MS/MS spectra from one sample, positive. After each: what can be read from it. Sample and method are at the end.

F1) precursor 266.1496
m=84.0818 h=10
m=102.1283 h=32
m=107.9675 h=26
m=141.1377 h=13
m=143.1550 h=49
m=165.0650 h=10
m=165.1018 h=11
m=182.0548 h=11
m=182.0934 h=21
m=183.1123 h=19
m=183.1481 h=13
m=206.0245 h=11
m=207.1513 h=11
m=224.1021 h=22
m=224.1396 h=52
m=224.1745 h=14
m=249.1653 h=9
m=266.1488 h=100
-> Losses from the precursor: C2H2O to 224.1396, C3H6 to 224.1021. Low-mass fragments fit 143.1550 C8H19N2+, 102.1283 C6H16N+, 84.0818 C5H10N+. Candidate ion formulas, none certain: C13H20N3O3+ (score 0.29, explains 53%). Eluted at 15.8 min.

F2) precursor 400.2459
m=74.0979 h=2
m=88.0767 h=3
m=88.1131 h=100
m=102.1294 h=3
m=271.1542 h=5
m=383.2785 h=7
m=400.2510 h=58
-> Low-mass fragments fit 88.1131 C5H14N+. Candidate ion formulas, none certain: C17H39NO7P+ (score 0.39, explains 47%). Eluted at 16.0 min.

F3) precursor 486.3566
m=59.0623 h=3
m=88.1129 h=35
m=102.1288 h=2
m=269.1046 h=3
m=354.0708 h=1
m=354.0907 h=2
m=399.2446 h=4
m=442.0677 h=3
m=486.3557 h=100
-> Low-mass fragments fit 102.1288 C6H16N+, 88.1129 C5H14N+. Candidate ion formulas, none certain: C30H48NO4+ (score 0.35, explains 42%). Eluted at 17.5 min.

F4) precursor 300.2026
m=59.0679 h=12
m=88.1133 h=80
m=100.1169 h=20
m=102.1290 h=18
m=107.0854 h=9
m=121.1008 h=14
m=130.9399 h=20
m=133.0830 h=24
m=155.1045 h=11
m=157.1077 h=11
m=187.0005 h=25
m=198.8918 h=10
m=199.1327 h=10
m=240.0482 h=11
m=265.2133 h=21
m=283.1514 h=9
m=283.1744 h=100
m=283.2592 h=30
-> Low-mass fragments fit 121.1008 C9H13+, 107.0854 C8H11+, 88.1133 C5H14N+. Eluted at 17.9 min.

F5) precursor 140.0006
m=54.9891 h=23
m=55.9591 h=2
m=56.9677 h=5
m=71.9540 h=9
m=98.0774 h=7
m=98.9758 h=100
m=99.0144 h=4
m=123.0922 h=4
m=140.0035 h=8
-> Reads as inorganic or metal-containing ion. Eluted at 18.1 min.

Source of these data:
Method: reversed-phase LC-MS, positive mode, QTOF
Run type: pooled QC
Data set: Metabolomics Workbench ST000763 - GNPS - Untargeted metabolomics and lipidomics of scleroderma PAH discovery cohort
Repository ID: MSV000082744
